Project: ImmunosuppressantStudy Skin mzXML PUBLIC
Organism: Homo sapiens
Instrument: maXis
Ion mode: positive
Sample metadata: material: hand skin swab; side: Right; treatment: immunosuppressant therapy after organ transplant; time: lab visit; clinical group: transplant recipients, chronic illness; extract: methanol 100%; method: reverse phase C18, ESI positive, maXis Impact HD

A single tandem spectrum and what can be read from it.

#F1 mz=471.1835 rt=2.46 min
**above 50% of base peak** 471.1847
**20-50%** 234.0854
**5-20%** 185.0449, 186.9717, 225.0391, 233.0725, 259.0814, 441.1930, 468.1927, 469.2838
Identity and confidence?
Tentative composition C20H32NaO11+. The call may need more than this one scan.
